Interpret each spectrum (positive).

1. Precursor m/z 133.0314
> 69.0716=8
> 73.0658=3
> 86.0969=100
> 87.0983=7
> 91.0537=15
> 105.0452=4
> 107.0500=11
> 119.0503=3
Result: No confident match or formula. Observed at 21 s.

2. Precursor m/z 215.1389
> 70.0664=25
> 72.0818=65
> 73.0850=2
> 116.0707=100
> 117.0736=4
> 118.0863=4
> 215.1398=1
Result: Composition C10H19N2O3+; not identified further. Likely class: Carboxylic acids and derivatives. This scan alone may not settle the call. Observed at 27 s.
Peak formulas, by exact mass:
- m/z 116.0707 C5H10NO2+ loss of C5H9NO
- m/z 215.1398 C10H19N2O3+ precursor

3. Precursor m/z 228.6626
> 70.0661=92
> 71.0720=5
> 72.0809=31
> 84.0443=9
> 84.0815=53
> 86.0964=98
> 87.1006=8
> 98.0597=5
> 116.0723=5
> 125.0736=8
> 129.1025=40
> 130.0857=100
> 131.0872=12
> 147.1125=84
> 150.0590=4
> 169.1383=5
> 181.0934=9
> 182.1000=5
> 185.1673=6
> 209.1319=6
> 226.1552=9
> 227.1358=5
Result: Unassigned. Observed at 27 s.

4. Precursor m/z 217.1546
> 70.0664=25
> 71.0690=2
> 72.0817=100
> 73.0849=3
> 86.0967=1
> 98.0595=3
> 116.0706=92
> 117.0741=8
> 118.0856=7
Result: Composition C10H21N2O3+; not identified further. This scan alone may not settle the call. Observed at 28 s.

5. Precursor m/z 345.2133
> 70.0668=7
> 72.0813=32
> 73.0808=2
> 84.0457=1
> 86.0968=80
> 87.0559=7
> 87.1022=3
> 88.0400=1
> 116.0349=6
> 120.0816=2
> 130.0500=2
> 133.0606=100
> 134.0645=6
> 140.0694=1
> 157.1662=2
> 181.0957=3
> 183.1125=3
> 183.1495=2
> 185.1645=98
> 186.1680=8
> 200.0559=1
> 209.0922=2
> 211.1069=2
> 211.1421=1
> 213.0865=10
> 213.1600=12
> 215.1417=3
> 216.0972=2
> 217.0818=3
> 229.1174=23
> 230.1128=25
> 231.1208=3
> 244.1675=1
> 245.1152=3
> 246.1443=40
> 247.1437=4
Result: C15H29N4O5+; most likely C15H28N4O5 as [M+H]+. No structure assigned. Likely class: Polypeptides. Observed at 30 s.
Candidates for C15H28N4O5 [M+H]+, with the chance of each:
- 21% Val-Leu-Asn, CC(C)CC(NC(=O)C(N)C(C)C)C(=O)NC(CC(N)=O)C(=O)O
- 8% Val-Ile-Asn, CCC(C)C(NC(=O)C(N)C(C)C)C(=O)NC(CC(N)=O)C(=O)O
- 71% not listed
Peak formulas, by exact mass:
- m/z 72.0813 C4H10N+
- m/z 86.0968 C5H12N+
- m/z 87.0559 C3H7N2O+
- m/z 116.0349 C4H6NO3+
- m/z 133.0606 C4H9N2O3+
- m/z 185.1645 C10H21N2O+
- m/z 213.0865 C9H13N2O4+
- m/z 213.1600 C11H21N2O2+
- m/z 229.1174 C10H17N2O4+
- m/z 230.1128 C9H16N3O4+
- m/z 246.1443 C10H20N3O4+ loss of C5H9NO
- m/z 247.1437 C14H19N2O2+ loss of CH10N2O3

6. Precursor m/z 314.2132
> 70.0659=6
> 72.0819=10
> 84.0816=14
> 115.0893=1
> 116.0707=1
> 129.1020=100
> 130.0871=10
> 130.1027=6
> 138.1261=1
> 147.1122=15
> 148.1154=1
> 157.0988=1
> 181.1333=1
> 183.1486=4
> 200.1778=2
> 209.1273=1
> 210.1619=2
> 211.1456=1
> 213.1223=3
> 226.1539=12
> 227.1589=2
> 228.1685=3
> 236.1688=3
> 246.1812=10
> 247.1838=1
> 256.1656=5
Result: No annotation. Observed at 32 s.

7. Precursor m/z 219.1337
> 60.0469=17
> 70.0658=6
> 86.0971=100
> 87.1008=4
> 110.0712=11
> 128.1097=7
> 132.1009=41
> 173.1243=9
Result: C9H19N2O4+; most likely C9H18N2O4 as [M+H]+. No structure assigned. Likely class: Carboxylic acids and derivatives. This scan alone may not settle the call. Observed at 35 s.
Candidates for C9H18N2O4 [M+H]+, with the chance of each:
- 17% Serylleucine, CC(C)CC(NC(=O)C(N)CO)C(=O)O
- 5% Ser-Ile, CCC(C)C(NC(=O)C(N)CO)C(=O)O
- 3% Leu-Ser, CC(C)CC(N)C(=O)NC(CO)C(=O)O
- 75% not listed
Peak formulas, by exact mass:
- m/z 70.0658 C4H8N+
- m/z 86.0971 C5H12N+
- m/z 132.1009 C6H14NO2+ loss of C3H5NO2

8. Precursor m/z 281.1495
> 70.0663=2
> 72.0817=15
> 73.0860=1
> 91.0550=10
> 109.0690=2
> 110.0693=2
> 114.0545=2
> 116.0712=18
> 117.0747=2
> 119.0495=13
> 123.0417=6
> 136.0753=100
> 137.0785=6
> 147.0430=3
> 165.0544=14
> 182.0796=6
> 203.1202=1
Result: C14H21N2O4+; most likely C14H20N2O4 as [M+H]+. No structure assigned. Likely class: Carboxylic acids and derivatives. This scan alone may not settle the call. Observed at 37 s.
Candidates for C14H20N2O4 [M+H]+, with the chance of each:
- 30% Val-Tyr, CC(C)C(N)C(=O)NC(Cc1ccc(O)cc1)C(=O)O
- 4% CCCC(N)C(=O)NC(Cc1ccc(O)cc1)C(=O)O
- 66% not listed
Peak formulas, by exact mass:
- m/z 91.0550 C7H7+
- m/z 116.0712 C5H10NO2+
- m/z 119.0495 C8H7O+
- m/z 136.0753 C8H10NO+
- m/z 165.0544 C9H9O3+

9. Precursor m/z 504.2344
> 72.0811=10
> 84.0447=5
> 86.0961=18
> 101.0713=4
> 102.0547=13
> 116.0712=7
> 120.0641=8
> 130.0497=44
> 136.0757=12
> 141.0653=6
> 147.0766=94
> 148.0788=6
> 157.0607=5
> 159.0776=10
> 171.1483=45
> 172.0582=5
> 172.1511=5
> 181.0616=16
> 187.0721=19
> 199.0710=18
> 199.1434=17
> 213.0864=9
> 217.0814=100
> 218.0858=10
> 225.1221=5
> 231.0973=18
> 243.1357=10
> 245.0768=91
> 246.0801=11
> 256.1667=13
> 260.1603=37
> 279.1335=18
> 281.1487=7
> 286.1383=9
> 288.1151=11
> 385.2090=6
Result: Fragments with one fitting formula: 147.0766 C5H11N2O3+, 141.0653 C6H9N2O2+, 136.0757 C8H10NO+, 130.0497 C5H8NO3+, 102.0547 C4H8NO2+, 86.0961 C5H12N+, 84.0447 C4H6NO+, 72.0811 C4H10N+. Commonly read as 86.0961 (leucine or isoleucine immonium), though other structures fit. Observed at 37 s.

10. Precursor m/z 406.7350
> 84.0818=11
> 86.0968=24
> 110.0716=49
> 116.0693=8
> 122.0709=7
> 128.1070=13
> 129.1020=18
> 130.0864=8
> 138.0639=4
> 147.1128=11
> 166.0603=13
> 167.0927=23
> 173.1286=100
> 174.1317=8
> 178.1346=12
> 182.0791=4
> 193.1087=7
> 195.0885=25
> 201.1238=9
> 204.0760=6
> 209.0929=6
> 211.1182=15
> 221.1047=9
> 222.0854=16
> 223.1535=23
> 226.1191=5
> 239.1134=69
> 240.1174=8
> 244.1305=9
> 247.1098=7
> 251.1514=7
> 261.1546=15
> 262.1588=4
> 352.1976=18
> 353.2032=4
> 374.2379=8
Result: Fragments with one fitting formula: 173.1286 C8H17N2O2+, 167.0927 C7H11N4O+, 166.0603 C7H8N3O2+, 147.1128 C6H15N2O2+, 130.0864 C6H12NO2+, 129.1020 C6H13N2O+, 128.1070 C7H14NO+, 122.0709 C6H8N3+, 86.0968 C5H12N+. Commonly read as 86.0968 (leucine or isoleucine immonium), though other structures fit. Observed at 38 s.

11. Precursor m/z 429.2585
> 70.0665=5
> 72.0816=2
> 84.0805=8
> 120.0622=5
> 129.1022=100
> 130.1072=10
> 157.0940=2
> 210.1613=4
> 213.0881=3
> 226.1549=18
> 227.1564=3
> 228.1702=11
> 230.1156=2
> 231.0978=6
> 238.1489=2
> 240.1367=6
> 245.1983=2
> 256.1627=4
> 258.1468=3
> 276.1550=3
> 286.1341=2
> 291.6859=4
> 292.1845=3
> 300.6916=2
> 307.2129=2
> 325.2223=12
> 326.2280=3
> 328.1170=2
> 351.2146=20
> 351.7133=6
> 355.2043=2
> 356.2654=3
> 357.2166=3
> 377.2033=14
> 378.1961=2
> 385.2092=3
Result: Fragments with one fitting formula: 129.1022 C6H13N2O+, 84.0805 C5H10N+. Observed at 50 s.

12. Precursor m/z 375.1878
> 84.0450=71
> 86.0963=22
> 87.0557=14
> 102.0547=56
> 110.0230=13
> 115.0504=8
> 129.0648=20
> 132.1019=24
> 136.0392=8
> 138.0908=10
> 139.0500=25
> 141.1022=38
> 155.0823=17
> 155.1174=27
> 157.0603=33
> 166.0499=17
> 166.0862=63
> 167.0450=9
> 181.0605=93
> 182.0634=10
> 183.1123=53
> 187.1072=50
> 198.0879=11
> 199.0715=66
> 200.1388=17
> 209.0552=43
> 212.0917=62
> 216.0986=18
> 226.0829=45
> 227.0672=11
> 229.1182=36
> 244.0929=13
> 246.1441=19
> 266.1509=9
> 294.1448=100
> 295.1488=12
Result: [M+H]+ of C15H26N4O7; a weak lead is Glu-Asn-Leu, CC(C)CC(NC(=O)C(CC(N)=O)NC(=O)C(N)CCC(=O)O)C(=O)O or something close to it. Observed at 51 s.
Candidates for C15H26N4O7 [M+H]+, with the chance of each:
- 21% Glu-Asn-Leu, CC(C)CC(NC(=O)C(CC(N)=O)NC(=O)C(N)CCC(=O)O)C(=O)O
- 7% Glu-Asn-Ile, CCC(C)C(NC(=O)C(CC(N)=O)NC(=O)C(N)CCC(=O)O)C(=O)O
- 72% not listed
Peak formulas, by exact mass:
- m/z 84.0450 C4H6NO+
- m/z 86.0963 C5H12N+
- m/z 87.0557 C3H7N2O+
- m/z 102.0547 C4H8NO2+
- m/z 110.0230 C5H4NO2+
- m/z 115.0504 C4H7N2O2+
- m/z 129.0648 C5H9N2O2+
- m/z 132.1019 C6H14NO2+
- m/z 136.0392 C7H6NO2+
- m/z 138.0908 C8H12NO+
- m/z 139.0500 C6H7N2O2+
- m/z 141.1022 C7H13N2O+
- m/z 155.0823 C7H11N2O2+
- m/z 155.1174 C8H15N2O+
- m/z 157.0603 C6H9N2O3+
- m/z 166.0499 C8H8NO3+
- m/z 166.0862 C9H12NO2+
- m/z 167.0450 C7H7N2O3+
- m/z 181.0605 C8H9N2O3+
- m/z 183.1123 C9H15N2O2+
- m/z 187.1072 C8H15N2O3+
- m/z 198.0879 C8H12N3O3+
- m/z 199.0715 C8H11N2O4+
- m/z 200.1388 C9H18N3O2+
- m/z 212.0917 C10H14NO4+
- m/z 229.1182 C10H17N2O4+
- m/z 244.0929 C9H14N3O5+
- m/z 246.1441 C10H20N3O4+
- m/z 294.1448 C14H20N3O4+ loss of CH7NO3

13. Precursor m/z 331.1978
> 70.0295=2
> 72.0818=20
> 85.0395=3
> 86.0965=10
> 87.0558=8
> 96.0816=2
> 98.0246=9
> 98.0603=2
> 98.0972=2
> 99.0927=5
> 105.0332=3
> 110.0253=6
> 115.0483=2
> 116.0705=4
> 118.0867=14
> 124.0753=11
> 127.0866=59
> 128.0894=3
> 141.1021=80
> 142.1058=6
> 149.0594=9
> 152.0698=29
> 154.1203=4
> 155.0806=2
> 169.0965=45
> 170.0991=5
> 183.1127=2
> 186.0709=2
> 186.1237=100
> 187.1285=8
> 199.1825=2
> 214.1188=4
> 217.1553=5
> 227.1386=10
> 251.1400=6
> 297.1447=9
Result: [M+H]+ of C14H26N4O5; a weak lead is Asn-Val-Val, CC(C)C(NC(=O)C(NC(=O)C(N)CC(N)=O)C(C)C)C(=O)O or something close to it. Observed at 51 s.
Candidates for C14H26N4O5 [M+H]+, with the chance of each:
- 61% Asn-Val-Val, CC(C)C(NC(=O)C(NC(=O)C(N)CC(N)=O)C(C)C)C(=O)O
- 39% not listed
Peak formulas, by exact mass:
- m/z 86.0965 C5H12N+
- m/z 87.0558 C3H7N2O+
- m/z 118.0867 C5H12NO2+
- m/z 124.0753 C7H10NO+
- m/z 127.0866 C6H11N2O+
- m/z 141.1021 C7H13N2O+
- m/z 149.0594 C9H9O2+
- m/z 152.0698 C8H10NO2+
- m/z 169.0965 C8H13N2O2+
- m/z 186.1237 C8H16N3O2+
- m/z 214.1188 C9H16N3O3+
- m/z 217.1553 C10H21N2O3+
- m/z 227.1386 C11H19N2O3+

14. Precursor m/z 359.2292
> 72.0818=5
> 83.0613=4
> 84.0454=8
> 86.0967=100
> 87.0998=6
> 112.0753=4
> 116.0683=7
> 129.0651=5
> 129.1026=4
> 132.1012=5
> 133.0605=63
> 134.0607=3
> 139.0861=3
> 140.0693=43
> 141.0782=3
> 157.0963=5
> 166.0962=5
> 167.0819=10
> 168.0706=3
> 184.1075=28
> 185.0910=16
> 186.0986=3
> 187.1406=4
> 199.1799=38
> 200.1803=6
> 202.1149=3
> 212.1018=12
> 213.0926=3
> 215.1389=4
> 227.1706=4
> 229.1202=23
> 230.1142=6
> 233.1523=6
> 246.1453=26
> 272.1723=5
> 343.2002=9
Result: Ion formula probably C16H31N4O5+. Observed at 54 s.
Candidates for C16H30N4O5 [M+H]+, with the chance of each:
- 14% Ile-Leu-Asn, CCC(C)C(N)C(=O)NC(CC(C)C)C(=O)NC(CC(N)=O)C(=O)O
- 6% Ile-Ile-Asn, CCC(C)C(N)C(=O)NC(C(=O)NC(CC(N)=O)C(=O)O)C(C)CC
- 3% Leu-Asn-Ile, CCC(C)C(NC(=O)C(CC(N)=O)NC(=O)C(N)CC(C)C)C(=O)O
- 3% Leu-Leu-Asn, CC(C)CC(N)C(=O)NC(CC(C)C)C(=O)NC(CC(N)=O)C(=O)O
- 74% not listed
Peak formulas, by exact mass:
- m/z 86.0967 C5H12N+
- m/z 112.0753 C6H10NO+
- m/z 129.0651 C5H9N2O2+
- m/z 129.1026 C6H13N2O+
- m/z 132.1012 C6H14NO2+
- m/z 133.0605 C4H9N2O3+
- m/z 140.0693 C5H8N4O+•
- m/z 157.0963 C7H13N2O2+
- m/z 167.0819 C8H11N2O2+
- m/z 184.1075 C8H14N3O2+
- m/z 185.0910 C8H13N2O3+
- m/z 199.1799 C11H23N2O+
- m/z 212.1018 C9H14N3O3+
- m/z 229.1202 C13H15N3O+•
- m/z 246.1453 C10H20N3O4+

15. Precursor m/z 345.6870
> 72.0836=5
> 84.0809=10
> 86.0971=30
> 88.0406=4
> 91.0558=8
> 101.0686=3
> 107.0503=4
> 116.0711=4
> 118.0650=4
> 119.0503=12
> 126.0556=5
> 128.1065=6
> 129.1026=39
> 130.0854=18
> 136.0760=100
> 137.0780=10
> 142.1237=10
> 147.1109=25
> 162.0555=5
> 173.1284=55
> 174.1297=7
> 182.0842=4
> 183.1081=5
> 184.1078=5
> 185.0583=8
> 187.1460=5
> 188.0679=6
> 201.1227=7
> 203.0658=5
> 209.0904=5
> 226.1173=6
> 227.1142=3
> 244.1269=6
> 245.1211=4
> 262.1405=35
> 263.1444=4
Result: Fragments with one fitting formula: 136.0760 C8H10NO+, 129.1026 C6H13N2O+, 128.1065 C7H14NO+, 84.0809 C5H10N+. Commonly read as 136.0760 (tyrosine immonium), though other structures fit. Observed at 55 s.

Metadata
Source given for the study: food metagenome
Acquired on: maXis
Study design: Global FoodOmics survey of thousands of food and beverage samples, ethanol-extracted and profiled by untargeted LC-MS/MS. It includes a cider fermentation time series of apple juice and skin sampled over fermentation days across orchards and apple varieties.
Run details: method: C18 reverse phase, positive ESI, maXis Impact HD; extract: ethanol-water; material: food
Title: GFOP - Food - Plate1-26;28
Accession: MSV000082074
